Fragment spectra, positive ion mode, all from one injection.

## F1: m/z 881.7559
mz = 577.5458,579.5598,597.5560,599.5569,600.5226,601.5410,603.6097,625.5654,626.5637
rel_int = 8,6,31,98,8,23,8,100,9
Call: Composition C55H102NaO6+; not identified further. A better scan would help confirm this. Retention time: 28.4 min.

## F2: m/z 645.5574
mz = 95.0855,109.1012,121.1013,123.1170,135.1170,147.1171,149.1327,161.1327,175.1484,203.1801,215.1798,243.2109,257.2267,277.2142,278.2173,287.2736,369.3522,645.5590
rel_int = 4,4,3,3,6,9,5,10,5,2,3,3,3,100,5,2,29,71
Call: Tentatively the lipid CE 16:1 (C43H74O2, [M+Na]+). (p = 0.62). Retention time: 28.5 min.
Peak formulas, by exact mass: 109.1012 C8H13+; 135.1170 C10H15+; 147.1171 C11H15+; 149.1327 C11H17+; 161.1327 C12H17+; 175.1484 C13H19+; 277.2142 C16H30NaO2+; 369.3522 C27H45+; 645.5590 C43H74NaO2+ (precursor)

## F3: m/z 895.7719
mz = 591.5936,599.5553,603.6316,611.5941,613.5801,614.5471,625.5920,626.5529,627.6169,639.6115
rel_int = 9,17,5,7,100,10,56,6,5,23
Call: Composition C56H104NaO6+; not identified further. A better scan would help confirm this. Retention time: 28.5 min.

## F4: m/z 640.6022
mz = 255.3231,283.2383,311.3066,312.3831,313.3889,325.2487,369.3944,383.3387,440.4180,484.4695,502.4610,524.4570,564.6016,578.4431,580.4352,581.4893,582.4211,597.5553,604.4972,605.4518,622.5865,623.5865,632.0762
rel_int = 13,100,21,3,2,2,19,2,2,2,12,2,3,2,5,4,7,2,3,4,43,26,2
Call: Ion formula probably C43H78NO2+. Retention time: 28.5 min.

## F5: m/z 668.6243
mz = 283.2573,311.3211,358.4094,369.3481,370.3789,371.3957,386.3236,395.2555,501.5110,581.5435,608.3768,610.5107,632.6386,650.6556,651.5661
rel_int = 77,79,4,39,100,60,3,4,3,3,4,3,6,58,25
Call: Ion formula probably C45H80NO2+. The selected precursor is its M+2 isotope peak. Retention time: 28.5 min.

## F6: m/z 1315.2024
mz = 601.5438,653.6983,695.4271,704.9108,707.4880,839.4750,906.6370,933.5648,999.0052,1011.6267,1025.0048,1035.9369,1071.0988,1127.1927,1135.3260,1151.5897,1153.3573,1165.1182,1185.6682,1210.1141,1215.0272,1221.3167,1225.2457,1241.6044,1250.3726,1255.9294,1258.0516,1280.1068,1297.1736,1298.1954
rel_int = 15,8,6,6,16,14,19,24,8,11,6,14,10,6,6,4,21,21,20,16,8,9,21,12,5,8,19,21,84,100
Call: Composition C90H156NO4+; not identified further. This ion alone may not settle the call. Retention time: 28.5 min.

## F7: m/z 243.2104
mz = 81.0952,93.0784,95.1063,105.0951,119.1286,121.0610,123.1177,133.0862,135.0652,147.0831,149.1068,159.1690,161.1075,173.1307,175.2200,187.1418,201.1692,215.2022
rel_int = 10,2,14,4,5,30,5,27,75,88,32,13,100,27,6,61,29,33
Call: Composition C18H27+; not identified further. A better scan would help confirm this. Much of the strong signal is not assigned to this ion. Retention time: 28.5 min.

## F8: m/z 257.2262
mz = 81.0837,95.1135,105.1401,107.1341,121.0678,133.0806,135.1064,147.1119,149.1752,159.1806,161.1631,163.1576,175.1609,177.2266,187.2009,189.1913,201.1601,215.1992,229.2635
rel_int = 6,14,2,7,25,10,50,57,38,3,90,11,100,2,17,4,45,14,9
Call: Composition C19H29+; not identified further. A better scan would help confirm this. Much of the strong signal is not assigned to this ion. Retention time: 28.6 min.

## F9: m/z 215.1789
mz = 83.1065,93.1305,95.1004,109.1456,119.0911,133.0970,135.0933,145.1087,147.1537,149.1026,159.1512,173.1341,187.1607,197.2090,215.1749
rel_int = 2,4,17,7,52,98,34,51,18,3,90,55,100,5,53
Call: Unassigned. Retention time: 28.6 min.

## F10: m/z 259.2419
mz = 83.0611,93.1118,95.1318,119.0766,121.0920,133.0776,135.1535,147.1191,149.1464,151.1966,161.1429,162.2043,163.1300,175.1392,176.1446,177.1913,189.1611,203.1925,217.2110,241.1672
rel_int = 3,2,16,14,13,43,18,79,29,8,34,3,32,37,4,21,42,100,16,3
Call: Composition C19H31+; not identified further. A better scan would help confirm this. Much of the strong signal is not assigned to this ion. Retention time: 28.6 min.

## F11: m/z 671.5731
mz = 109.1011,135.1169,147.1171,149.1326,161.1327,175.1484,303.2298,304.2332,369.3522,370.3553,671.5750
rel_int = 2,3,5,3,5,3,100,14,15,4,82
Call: Tentatively the lipid CE 18:2 (C45H76O2, [M+Na]+). (p = 0.57). Retention time: 28.7 min.
Peak formulas, by exact mass: 147.1171 C11H15+; 161.1327 C12H17+; 303.2298 C18H32NaO2+; 369.3522 C27H45+; 671.5750 C45H76NaO2+ (precursor)

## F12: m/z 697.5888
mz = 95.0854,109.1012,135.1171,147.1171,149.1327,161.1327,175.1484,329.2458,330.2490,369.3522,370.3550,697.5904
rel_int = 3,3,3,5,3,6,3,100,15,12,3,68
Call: C47H78NaO2+; most likely C47H78O2 as [M+Na]+. No structure assigned. Likely class: Steroids and steroid derivatives. (p = 0.94). Retention time: 28.7 min.
Peak formulas, by exact mass: 147.1171 C11H15+; 161.1327 C12H17+; 329.2458 C20H34NaO2+; 369.3522 C27H45+; 697.5904 C47H78NaO2+ (precursor)

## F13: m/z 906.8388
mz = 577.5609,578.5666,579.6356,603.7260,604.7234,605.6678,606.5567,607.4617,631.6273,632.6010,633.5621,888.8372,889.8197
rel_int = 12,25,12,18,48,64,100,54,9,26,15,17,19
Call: Ion formula probably C57H110NO6+. The selected precursor is its M+2 isotope peak. Retention time: 28.7 min.

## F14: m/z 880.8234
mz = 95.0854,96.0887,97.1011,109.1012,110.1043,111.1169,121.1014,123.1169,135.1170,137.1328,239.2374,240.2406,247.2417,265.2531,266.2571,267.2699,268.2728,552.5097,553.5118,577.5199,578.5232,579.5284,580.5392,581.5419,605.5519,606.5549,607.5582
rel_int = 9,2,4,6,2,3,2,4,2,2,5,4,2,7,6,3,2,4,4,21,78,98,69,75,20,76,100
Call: Composition C55H108NO6+; not identified further. The selected precursor is its M+2 isotope peak. Retention time: 28.8 min.

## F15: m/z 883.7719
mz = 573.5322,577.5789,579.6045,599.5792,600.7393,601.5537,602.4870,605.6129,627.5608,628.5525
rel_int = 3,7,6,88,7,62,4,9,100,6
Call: Composition C55H104NaO6+; not identified further. A better scan would help confirm this. Retention time: 28.8 min.

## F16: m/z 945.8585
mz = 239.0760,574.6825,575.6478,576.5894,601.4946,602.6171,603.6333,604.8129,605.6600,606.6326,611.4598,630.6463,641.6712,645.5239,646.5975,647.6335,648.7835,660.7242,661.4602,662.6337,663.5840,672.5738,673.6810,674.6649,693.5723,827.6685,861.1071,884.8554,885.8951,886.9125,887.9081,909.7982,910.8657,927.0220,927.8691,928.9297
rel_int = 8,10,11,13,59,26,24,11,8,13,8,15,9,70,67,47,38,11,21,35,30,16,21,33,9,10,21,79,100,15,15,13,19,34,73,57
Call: Ion formula probably C59H113N2O6+. This ion alone may not settle the call. Retention time: 28.8 min.

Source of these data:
Species: Homo sapiens
Mass spectrometer: LTQ Velos ETD
Material: blood plasma
Clinical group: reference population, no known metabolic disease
Method: LC-MS/MS lipidomics positive mode
Data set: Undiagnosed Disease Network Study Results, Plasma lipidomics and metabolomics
